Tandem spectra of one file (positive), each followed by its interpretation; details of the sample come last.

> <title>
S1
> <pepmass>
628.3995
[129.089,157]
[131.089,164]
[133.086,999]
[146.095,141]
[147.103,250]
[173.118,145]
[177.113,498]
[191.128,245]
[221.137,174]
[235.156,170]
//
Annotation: Small ions: 173.118 C9H17O3+, 147.103 C7H15O3+, 133.086 C6H13O3+. Often a marker: 133.086 (polyethylene glycol unit); isomers are possible. No formula scored well. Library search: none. Observed at 7.0 min.

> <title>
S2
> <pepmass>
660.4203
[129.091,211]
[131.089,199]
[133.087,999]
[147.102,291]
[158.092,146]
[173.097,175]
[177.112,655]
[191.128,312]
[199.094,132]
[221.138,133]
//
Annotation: Small ions: 158.092 C6H12N3O2+, 147.102 C7H15O3+, 133.087 C6H13O3+, 129.091 C7H13O2+. Often a marker: 133.087 (polyethylene glycol unit); isomers are possible. No formula scored well. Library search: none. Observed at 7.2 min.

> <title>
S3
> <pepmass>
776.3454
[133.086,210] "C6H13O3+"
[136.076,188] "C8H10NO+"
[159.077,183] "C6H11N2O3+"
[203.103,999] "C8H15N2O4+"
[204.105,144]
[340.148,142]
[366.166,181]
[383.193,331]
[411.187,806]
[412.191,173]
//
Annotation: Ion C35H50N7O13+, likely [M+H]+ of C35H49N7O13; structure open. Class: Polypeptides. Observed at 7.2 min.

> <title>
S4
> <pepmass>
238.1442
[136.111,147] "C9H14N+ loss of C4H6O3"
[137.099,55]
[148.074,102]
[178.122,999] "C11H16NO+ loss of C2H4O2"
[179.124,166]
[238.147,77]
//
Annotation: Ion C13H20NO3+, likely [M+H]+ of C13H19NO3; structure open. A better scan would help confirm this. Observed at 7.2 min.

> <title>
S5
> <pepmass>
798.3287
[133.086,111] "C6H13O3+"
[147.103,56]
[173.099,26]
[173.118,23] "C9H17O3+"
[177.111,89] "C7H14N4Na+"
[180.105,30]
[459.184,159]
[460.185,47]
[574.207,22]
[798.326,999]
//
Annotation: Ion C35H49N7NaO13+, likely [M+Na]+ of C35H49N7O13; structure open. Class: Polypeptides. Another ion of the same compound would help confirm this. Observed at 7.2 min.

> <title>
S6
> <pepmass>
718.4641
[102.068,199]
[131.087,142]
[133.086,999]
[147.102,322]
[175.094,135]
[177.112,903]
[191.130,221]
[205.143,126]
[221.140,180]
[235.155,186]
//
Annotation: Small ions: 147.102 C7H15O3+. No formula scored well. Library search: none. Observed at 7.3 min.

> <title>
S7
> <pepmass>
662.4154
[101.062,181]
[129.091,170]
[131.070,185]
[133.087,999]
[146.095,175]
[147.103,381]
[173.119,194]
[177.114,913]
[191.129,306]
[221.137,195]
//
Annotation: Small ions: 133.087 C6H13O3+, 129.091 C7H13O2+. Often a marker: 133.087 (polyethylene glycol unit); isomers are possible. No formula scored well. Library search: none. Observed at 7.3 min.

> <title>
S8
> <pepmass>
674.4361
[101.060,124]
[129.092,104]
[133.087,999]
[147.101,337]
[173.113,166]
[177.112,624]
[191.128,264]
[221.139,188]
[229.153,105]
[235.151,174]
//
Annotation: Small ions: 133.087 C6H13O3+, 101.060 C5H9O2+. Often a marker: 133.087 (polyethylene glycol unit); isomers are possible. No formula scored well. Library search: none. Observed at 7.3 min.

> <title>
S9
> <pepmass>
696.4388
[129.092,190] "C7H13O2+"
[131.088,172]
[133.086,999] "C6H13O3+"
[138.097,162]
[147.102,298] "C7H15O3+"
[173.101,177]
[173.115,209]
[177.111,604]
[180.105,167]
[191.128,312] "C9H19O4+"
//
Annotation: [M+NH4]+ of C30H62O16; a weak lead is HO-PEG15-OH, OCCOCCOCCOCCOCCOCCOCCOCCOCCOCCOCCOCCOCCOCCOCCO or something close to it. Observed at 7.3 min.
Ranked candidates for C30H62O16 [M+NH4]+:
  0.44 HO-PEG15-OH, OCCOCCOCCOCCOCCOCCOCCOCCOCCOCCOCCOCCOCCOCCOCCO
  0.56 not listed

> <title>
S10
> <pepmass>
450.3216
[147.117,314] "C11H15+"
[161.132,361] "C12H17+"
[175.147,480] "C13H19+"
[177.127,330]
[201.165,553]
[213.165,325] "C16H21+"
[215.181,360]
[321.257,507] "C24H33+ loss of C2H11NO5"
[339.269,952] "C24H35O+ loss of C2H9NO4"
[414.301,999] "C26H40NO3+ loss of 2 H2O"
//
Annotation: Tentatively Glycoursodeoxycholic acid, CC(CCC(=O)NCC(=O)O)C1CCC2C3C(O)CC4CC(O)CCC4(C)C3CCC12C (C26H43NO5, [M+H]+). Class: Steroids and steroid derivatives. Observed at 7.4 min.
Ranked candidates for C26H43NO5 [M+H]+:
  0.63 Glycoursodeoxycholic acid, CC(CCC(=O)NCC(=O)O)C1CCC2C3C(O)CC4CC(O)CCC4(C)C3CCC12C
  0.03 glycodeoxycholic acid, CC(CCC(=O)NCC(=O)O)C1CCC2C3CCC4CC(O)CCC4(C)C3CC(O)C12C
  0.34 not listed

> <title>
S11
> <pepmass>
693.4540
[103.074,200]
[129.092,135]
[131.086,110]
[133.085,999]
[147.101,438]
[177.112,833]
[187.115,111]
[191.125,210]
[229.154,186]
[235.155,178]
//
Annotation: Small ions: 131.086 C10H11+. No formula scored well. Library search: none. Observed at 7.5 min.

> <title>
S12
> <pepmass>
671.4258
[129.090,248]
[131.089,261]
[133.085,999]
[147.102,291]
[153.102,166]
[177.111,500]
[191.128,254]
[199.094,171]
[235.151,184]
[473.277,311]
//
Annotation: Small ions: 147.102 C7H15O3+. No formula scored well. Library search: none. Observed at 7.5 min.

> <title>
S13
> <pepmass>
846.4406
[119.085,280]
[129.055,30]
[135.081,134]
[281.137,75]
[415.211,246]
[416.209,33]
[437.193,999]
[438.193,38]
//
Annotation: Small ions: 135.081 C9H11O+, 119.085 C9H11+. No formula scored well. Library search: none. Observed at 7.6 min.

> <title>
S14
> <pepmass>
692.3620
[129.092,72] "C7H13O2+"
[133.084,144]
[177.113,74]
[335.155,51]
[382.174,130]
[432.212,112]
[437.196,66]
[579.277,434] "C29H40N4NaO7+ loss of C6H11NO"
[580.283,105]
[692.363,999] "C35H51N5NaO8+ (precursor)"
//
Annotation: Ion C35H51N5NaO8+, likely [M+Na]+ of C35H51N5O8; structure open. Class: Polypeptides. Another ion of the same compound would help confirm this. Observed at 7.7 min.

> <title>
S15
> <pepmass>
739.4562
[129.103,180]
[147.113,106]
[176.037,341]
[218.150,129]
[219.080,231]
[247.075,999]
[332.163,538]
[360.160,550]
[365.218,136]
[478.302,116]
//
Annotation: Small ions: 147.113 C6H15N2O2+, 129.103 C6H13N2O+. No formula scored well. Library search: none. Observed at 7.7 min.

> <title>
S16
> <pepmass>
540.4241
[102.092,242] "C5H12NO+"
[123.117,244] "C9H15+"
[237.089,42]
[283.262,541] "C18H35O2+"
[284.266,131]
[337.111,40]
[340.321,999] "C21H42NO2+"
[341.324,301]
[366.335,115]
[540.423,127] "C31H58NO6+ (precursor)"
//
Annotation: Ion C31H58NO6+, likely [M+H]+ of C31H57NO6; structure open. Class: Fatty Acyls. Observed at 8.0 min.
Ranked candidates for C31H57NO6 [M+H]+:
  0.23 CCCCCCCCCCCCCCCC(=O)OCCN1C(C)(C)CC(OC(=O)CCC(=O)O)CC1(C)C (in silico)
  0.77 not listed

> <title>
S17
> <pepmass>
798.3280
[129.091,132] "C7H13O2+"
[229.149,143]
[388.154,94]
[459.182,387]
[460.181,95]
[528.212,101]
[574.220,204]
[575.209,159]
[711.288,82]
[798.325,999] "C35H49N7NaO13+ (precursor)"
//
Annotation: Ion C35H49N7NaO13+, likely [M+Na]+ of C35H49N7O13; structure open. Class: Polypeptides. Another ion of the same compound would help confirm this. Observed at 8.1 min.

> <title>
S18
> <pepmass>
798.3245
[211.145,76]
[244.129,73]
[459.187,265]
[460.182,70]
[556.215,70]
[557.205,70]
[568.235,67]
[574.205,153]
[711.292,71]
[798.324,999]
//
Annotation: Ion C35H49N7NaO13+, likely [M+Na]+ of C35H49N7O13; structure open. Class: Polypeptides. Another ion of the same compound would help confirm this. Observed at 8.1 min.

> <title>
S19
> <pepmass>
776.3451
[136.076,167] "C8H10NO+"
[159.078,143]
[197.128,161] "C10H17N2O2+"
[203.103,999] "C8H15N2O4+"
[204.110,141] "C6H14N5O3+"
[261.125,123] "C14H17N2O3+"
[366.163,166] "C12H24N5O8+"
[383.187,171]
[411.186,661]
[412.194,238]
//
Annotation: Ion C35H50N7O13+, likely [M+H]+ of C35H49N7O13; structure open. Class: Polypeptides. Observed at 8.1 min.

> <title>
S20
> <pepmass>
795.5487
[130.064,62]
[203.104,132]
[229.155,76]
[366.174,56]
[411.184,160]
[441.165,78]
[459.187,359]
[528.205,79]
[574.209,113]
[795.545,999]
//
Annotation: Small ions: 130.064 C9H8N+. Often a marker: 130.064 (indole methylene); isomers are possible. No formula scored well. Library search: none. Observed at 8.2 min.

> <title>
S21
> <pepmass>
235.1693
[123.045,38]
[137.097,41] "C9H13O+ loss of C6H10O"
[140.037,39]
[150.064,40]
[163.080,78]
[179.106,999] "C11H15O2+ (piece *c1cc(C=O)cc(C(C)(C)C)c1O)"
[188.079,55]
[219.140,121]
[220.133,57]
[235.169,954] "C15H23O2+ (precursor)"
//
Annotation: Likely 3,5-Ditert-butyl-4-hydroxybenzaldehyde, CC(C)(C)c1cc(C=O)cc(C(C)(C)C)c1O (C15H22O2, [M+H]+). A better scan would help confirm this. Observed at 8.4 min.
Ranked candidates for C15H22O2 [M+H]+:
  0.85 3,5-Ditert-butyl-4-hydroxybenzaldehyde, CC(C)(C)c1cc(C=O)cc(C(C)(C)C)c1O
  0.04 3,5-Di-tert-butylsalicylaldehyde, CC(C)(C)c1cc(C=O)c(O)c(C(C)(C)C)c1
  0.11 not listed

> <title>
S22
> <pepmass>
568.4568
[102.091,66] "C5H12NO+"
[123.116,164] "C9H15+"
[282.284,74]
[310.313,65]
[311.293,270] "C20H39O2+"
[312.297,44]
[328.322,56] "C20H42NO2+"
[368.351,999] "C23H46NO2+"
[369.355,224]
[568.455,163] "C33H62NO6+ (precursor)"
//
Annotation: Ion C33H62NO6+, likely [M+H]+ of C33H61NO6; structure open. Observed at 8.4 min.
Ranked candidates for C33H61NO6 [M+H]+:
  0.21 CCCCCCCCCCCCCCCCCC(=O)OCCN1C(C)(C)CC(OC(=O)CCC(=O)O)CC1(C)C (in silico)
  0.79 not listed

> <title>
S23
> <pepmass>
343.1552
[105.035,999] "C7H5O+"
[106.035,181]
[109.066,59]
[145.054,60]
[156.037,59]
[163.076,497] "C10H11O2+ loss of C10H12O3"
[164.077,89]
[170.060,56]
[275.042,53]
//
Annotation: Ion formula probably C20H23O5+. Another ion of the same compound would help confirm this. Observed at 8.5 min.

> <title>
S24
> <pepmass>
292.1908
[103.059,54]
[107.046,58]
[120.081,999] "C8H10N+ loss of C9H16O3"
[130.065,174] "C9H8N+ loss of C8H18O3"
[131.995,86]
[158.062,149]
[159.062,54]
[167.092,60]
[201.107,160]
[221.166,110]
//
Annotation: Ion C17H26NO3+, likely [M+H]+ of C17H25NO3; structure open. Class: Carboxylic acids and derivatives. A better scan would help confirm this. Observed at 8.6 min.

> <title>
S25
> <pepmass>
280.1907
[109.102,114] "C8H13+ loss of C8H13NO3"
[149.024,172] "C8H5O3+ loss of C8H21N"
[150.096,127]
[152.105,87]
[195.091,140]
[205.077,58]
[224.128,999] "C12H18NO3+ loss of C4H8"
[225.133,179]
[251.085,111]
[280.191,853] "C16H26NO3+ (precursor)"
//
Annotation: Ion formula probably C16H26NO3+. A better scan would help confirm this. Observed at 8.7 min.

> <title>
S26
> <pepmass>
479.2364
[123.118,213] "C9H15+"
[141.015,308]
[263.125,999]
[264.126,134]
[310.128,338]
[311.129,90]
[385.233,309]
[432.237,173]
[433.242,98]
[479.243,137]
//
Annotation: Ion C22H36N2NaO8+, likely [M+Na]+ of C22H36N2O8; structure open. Observed at 8.7 min.

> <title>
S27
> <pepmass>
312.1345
[155.032,40]
[167.062,132]
[182.059,39]
[185.072,999] "C11H9N2O+ loss of C6H9NO2"
[186.074,141]
[213.065,362] "C12H9N2O2+ loss of C5H9NO"
[248.119,290] "C16H14N3+ loss of CH2O2 + H2O"
[249.124,48]
[266.130,483] "C16H16N3O+ loss of CH2O2"
[267.130,152]
//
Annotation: Tentatively CC(C)C(NC(=O)c1cc2c(cn1)[nH]c1ccccc12)C(=O)O (C17H17N3O3, [M+H]+). Observed at 8.7 min.
Ranked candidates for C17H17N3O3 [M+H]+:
  0.56 CC(C)C(NC(=O)c1cc2c(cn1)[nH]c1ccccc12)C(=O)O
  0.05 CC(C)C(NC(=O)c1nccc2c1[nH]c1ccccc12)C(=O)O (in silico)
  0.39 not listed

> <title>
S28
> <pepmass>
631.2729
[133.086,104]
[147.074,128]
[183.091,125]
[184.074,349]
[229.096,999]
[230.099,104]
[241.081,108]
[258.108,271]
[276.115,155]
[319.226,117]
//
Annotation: Small ions: 133.086 C6H13O3+. No formula scored well. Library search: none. Observed at 8.8 min.

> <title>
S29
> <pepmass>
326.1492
[167.060,247] "C11H7N2+ loss of C7H13NO3"
[168.061,39]
[185.071,999] "C11H9N2O+ loss of C7H11NO2"
[186.075,127]
[213.066,341] "C12H9N2O2+ loss of C6H11NO"
[214.068,68]
[280.145,364] "C17H18N3O+ loss of CH2O2"
[281.149,65]
//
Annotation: [M+H]+ of C18H19N3O3; a weak lead is CC(C)CC(NC(=O)c1cc2c(cn1)[nH]c1ccccc12)C(=O)O or something close to it. Class: Carboxylic acids and derivatives. Observed at 8.9 min.
Ranked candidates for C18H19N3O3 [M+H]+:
  0.52 CC(C)CC(NC(=O)c1cc2c(cn1)[nH]c1ccccc12)C(=O)O
  0.07 CCC(C)C(NC(=O)c1cc2c(cn1)[nH]c1ccccc12)C(=O)O
  0.41 not listed

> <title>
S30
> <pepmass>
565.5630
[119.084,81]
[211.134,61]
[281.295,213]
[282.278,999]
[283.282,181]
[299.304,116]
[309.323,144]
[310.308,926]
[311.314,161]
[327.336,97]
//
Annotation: The ion is C36H73N2O2+. A better scan would help confirm this. Observed at 9.1 min.

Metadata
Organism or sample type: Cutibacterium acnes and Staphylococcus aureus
Instrument: maXis
Study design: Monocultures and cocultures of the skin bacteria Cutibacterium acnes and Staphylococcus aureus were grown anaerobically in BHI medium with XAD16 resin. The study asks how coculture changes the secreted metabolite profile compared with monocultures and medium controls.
Run details: method: C18 reversed phase, maXis Q-TOF, ESI positive; treatment: coculture; setting: anaerobic; extract: methanol-water (4:1); medium: BHI with XAD16; strain: KPA171202 and JE2; material: culture XAD16 extract
Title: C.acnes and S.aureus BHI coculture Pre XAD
